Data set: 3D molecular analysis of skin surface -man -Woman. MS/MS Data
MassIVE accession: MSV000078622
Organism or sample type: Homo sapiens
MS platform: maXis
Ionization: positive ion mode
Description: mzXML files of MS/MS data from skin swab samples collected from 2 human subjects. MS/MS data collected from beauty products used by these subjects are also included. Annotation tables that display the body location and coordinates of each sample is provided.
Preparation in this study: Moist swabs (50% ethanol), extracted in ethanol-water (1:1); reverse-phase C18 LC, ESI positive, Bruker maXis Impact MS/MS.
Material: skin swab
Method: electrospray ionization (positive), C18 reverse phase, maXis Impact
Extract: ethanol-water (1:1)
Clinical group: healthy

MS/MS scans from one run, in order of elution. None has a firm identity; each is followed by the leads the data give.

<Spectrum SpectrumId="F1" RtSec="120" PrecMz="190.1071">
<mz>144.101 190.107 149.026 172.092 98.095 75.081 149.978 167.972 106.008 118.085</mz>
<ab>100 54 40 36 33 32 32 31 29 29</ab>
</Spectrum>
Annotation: Ion formula probably C8H16NO4+. Some main peaks are unassigned, so the spectrum may be mixed.

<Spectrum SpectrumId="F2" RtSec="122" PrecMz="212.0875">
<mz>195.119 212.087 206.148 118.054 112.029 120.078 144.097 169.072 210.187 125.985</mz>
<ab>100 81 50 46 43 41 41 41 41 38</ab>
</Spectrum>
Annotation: Ion formula probably C8H15NNaO4+. Another ion of the same compound would help confirm this. Some main peaks are unassigned, so the spectrum may be mixed.

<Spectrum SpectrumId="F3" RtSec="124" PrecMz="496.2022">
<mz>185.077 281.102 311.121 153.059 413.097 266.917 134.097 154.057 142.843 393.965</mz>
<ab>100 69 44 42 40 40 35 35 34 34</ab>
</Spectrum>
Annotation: Ion formula probably C20H34NO13+. A better scan would help confirm this. Some main peaks are unassigned, so the spectrum may be mixed.

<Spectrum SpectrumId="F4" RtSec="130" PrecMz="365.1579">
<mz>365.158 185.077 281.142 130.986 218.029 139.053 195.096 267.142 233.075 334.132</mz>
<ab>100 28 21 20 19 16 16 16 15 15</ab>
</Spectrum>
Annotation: Ion formula probably C14H30KO8+. Another ion of the same compound would help confirm this. Some main peaks are unassigned, so the spectrum may be mixed.

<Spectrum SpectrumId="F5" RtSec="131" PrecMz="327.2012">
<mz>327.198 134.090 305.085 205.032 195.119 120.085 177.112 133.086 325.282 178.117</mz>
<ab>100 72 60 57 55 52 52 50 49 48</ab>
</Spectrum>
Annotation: Ion formula probably C14H31O8+. Some main peaks are unassigned, so the spectrum may be mixed.

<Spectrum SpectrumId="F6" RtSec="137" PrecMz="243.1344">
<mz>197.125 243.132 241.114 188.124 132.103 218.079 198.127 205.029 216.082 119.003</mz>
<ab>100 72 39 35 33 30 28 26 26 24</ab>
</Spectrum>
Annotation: Ion formula probably C11H19N2O4+. A better scan would help confirm this. Some main peaks are unassigned, so the spectrum may be mixed.

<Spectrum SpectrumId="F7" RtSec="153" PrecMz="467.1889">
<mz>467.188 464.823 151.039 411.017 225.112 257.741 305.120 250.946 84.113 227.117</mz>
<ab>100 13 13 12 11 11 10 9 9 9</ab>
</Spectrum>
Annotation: Ion formula probably C21H32NaO10+. Another ion of the same compound would help confirm this.

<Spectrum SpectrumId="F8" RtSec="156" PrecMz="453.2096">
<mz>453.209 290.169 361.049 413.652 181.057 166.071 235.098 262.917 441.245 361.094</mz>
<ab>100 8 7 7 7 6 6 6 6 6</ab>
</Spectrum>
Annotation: Ion formula probably C18H38KO10+. Another ion of the same compound would help confirm this.

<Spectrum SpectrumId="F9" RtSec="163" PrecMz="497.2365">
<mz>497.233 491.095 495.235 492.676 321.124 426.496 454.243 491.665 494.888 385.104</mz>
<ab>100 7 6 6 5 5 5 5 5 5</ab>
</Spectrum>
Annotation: Ion formula probably C20H42KO11+. Another ion of the same compound would help confirm this.

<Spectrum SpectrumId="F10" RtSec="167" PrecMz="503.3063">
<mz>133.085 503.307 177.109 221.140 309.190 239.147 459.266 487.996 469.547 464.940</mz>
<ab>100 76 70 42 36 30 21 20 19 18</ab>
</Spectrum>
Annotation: Likely undecaethylene glycol, OCCOCCOCCOCCOCCOCCOCCOCCOCCOCCOCCO (C22H46O12, [M+H]+). Some main peaks are unassigned, so the spectrum may be mixed.

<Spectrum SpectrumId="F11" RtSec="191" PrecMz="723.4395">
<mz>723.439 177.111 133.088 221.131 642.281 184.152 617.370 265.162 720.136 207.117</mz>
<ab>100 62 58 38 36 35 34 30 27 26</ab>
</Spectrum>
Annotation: Likely HO-PEG16-OH, OCCOCCOCCOCCOCCOCCOCCOCCOCCOCCOCCOCCOCCOCCOCCOCCO (C32H66O17, [M+H]+).

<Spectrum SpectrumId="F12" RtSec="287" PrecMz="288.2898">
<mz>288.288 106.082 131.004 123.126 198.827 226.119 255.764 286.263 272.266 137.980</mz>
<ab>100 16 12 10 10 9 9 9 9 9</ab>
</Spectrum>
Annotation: Ion formula probably C17H38NO2+. A better scan would help confirm this.

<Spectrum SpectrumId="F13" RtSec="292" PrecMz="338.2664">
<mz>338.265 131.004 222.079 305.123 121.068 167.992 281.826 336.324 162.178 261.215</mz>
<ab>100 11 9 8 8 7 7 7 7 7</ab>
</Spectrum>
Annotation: Ion formula probably C18H37NNaO3+. Another ion of the same compound would help confirm this.

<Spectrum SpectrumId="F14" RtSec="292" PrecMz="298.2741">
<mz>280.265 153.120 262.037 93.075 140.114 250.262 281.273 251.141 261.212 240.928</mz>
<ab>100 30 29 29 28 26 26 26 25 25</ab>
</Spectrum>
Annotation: Ion formula C18H36NO2+; adduct and structure open. Some main peaks are unassigned, so the spectrum may be mixed.

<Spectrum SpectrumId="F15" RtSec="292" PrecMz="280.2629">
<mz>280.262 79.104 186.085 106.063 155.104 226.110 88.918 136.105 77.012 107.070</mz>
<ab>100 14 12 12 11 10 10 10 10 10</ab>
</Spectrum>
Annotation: Ion formula C18H34NO+; adduct and structure open. Another ion of the same compound would help confirm this.

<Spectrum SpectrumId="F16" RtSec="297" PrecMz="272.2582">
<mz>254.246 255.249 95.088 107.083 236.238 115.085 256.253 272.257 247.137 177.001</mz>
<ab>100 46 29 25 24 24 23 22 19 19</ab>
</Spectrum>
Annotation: Ion formula probably C16H34NO2+. Some main peaks are unassigned, so the spectrum may be mixed.

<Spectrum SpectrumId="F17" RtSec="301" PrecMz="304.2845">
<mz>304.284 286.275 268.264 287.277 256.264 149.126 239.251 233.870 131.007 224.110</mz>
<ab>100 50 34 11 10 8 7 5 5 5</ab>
<ann>"precursor" "C17H36NO2+ loss of H2O" "C17H34NO+ loss of 2 H2O" "" "C16H34NO+ loss of CH4O2" "" "" "" "" ""</ann>
</Spectrum>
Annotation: Ion formula probably C17H38NO3+.

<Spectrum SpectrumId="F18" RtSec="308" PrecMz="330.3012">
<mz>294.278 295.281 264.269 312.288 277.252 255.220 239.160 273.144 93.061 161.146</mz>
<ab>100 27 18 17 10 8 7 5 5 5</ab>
<ann>"C19H36NO+ loss of 2 H2O" "" "C18H34N+ loss of CH6O3" "C19H38NO2+ loss of H2O" "C19H33O+ loss of 2 H2O + NH3" "" "" "" "" ""</ann>
</Spectrum>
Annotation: Ion formula probably C19H40NO3+.
Ranked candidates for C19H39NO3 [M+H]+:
  3,4-dihydroxy-N-pentadecylbutanamide, CCCCCCCCCCCCCCCNC(=O)CC(O)CO: 0.13
  CCCCCCCCCCCCCCC(O)CC(=O)NCCO (in silico): 0.03
  other: 0.84

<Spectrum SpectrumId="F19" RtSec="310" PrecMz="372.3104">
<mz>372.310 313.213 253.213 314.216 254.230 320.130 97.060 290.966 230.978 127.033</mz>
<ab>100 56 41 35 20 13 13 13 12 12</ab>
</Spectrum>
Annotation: Ion formula probably C21H42NO4+. Some main peaks are unassigned, so the spectrum may be mixed.

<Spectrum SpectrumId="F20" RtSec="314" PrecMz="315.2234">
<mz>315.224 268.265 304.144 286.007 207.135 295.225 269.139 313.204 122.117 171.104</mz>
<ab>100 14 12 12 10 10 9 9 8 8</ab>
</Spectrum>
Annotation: Ion formula probably C14H32N2NaO4+. Another ion of the same compound would help confirm this.

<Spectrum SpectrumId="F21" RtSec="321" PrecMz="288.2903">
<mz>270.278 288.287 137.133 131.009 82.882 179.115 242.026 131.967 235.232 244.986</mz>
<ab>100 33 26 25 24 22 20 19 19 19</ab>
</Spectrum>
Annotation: Ion formula probably C17H38NO2+. Some main peaks are unassigned, so the spectrum may be mixed.

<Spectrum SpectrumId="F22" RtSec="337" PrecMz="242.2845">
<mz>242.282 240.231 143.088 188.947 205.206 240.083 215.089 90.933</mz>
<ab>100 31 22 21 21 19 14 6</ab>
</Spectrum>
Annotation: Ion formula probably C16H36N+.

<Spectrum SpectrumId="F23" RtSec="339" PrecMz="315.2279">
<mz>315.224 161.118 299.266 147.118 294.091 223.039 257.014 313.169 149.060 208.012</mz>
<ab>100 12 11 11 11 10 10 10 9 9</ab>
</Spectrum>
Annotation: Ion formula probably C14H32N2NaO4+. Another ion of the same compound would help confirm this.

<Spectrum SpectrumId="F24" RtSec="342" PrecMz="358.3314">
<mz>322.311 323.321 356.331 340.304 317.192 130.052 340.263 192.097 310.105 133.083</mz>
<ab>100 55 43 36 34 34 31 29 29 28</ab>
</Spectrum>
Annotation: Ion formula probably C21H44NO3+. Some main peaks are unassigned, so the spectrum may be mixed.

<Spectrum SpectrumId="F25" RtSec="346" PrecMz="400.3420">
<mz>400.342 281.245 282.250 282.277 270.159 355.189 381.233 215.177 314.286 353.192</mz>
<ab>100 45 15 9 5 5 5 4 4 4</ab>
<ann>"precursor" "C18H33O2+ loss of C5H13NO2" "" "C18H36NO+ loss of C5H10O3" "" "" "" "" "C22H36N+ loss of CH10O4" ""</ann>
</Spectrum>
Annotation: Ion formula probably C23H46NO4+.

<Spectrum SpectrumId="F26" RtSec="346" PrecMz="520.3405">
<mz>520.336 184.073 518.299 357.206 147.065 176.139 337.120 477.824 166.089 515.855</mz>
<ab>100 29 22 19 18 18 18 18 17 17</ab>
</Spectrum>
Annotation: Ion formula probably C26H51NO7P+.

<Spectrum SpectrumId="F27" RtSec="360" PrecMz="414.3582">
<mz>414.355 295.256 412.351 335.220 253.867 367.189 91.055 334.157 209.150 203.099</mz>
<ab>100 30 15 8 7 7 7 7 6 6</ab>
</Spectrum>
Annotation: Ion formula probably C24H48NO4+. Another ion of the same compound would help confirm this.

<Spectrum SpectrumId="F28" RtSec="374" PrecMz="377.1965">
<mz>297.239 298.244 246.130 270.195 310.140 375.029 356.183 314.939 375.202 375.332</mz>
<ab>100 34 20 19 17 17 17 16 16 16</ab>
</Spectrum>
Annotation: Ion formula probably C16H34NaO6S+. A better scan would help confirm this. Some main peaks are unassigned, so the spectrum may be mixed.

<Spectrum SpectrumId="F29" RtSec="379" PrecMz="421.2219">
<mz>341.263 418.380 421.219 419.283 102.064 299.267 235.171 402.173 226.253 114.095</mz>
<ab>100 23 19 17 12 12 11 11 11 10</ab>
<ann>"C18H38NaO4+ loss of SO3" "" "precursor" "" "" "" "" "" "" ""</ann>
</Spectrum>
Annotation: C18H38NaO7S+; most likely C18H38O7S as [M+Na]+. No structure assigned. Another ion of the same compound would help confirm this.

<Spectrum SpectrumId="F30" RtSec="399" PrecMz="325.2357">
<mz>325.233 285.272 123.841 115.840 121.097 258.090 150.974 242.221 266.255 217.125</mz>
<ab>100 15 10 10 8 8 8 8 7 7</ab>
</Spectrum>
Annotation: Ion formula C17H34NaO4+; adduct and structure open. Another ion of the same compound would help confirm this.

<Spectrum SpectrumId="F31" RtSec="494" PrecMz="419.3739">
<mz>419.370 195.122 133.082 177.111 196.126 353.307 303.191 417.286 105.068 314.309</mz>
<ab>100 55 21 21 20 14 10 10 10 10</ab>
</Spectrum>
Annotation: C24H51O5+; most likely C24H50O5 as [M+H]+. No structure assigned.

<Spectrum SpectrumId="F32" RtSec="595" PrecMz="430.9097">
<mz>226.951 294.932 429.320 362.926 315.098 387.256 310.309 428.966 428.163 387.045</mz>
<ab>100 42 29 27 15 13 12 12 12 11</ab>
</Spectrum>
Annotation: Likely inorganic or metal-containing ion. A better scan would help confirm this.

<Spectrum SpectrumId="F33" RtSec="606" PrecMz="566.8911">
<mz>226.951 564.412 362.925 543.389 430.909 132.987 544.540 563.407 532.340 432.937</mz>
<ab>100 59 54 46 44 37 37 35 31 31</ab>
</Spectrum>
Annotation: Likely inorganic or metal-containing ion.
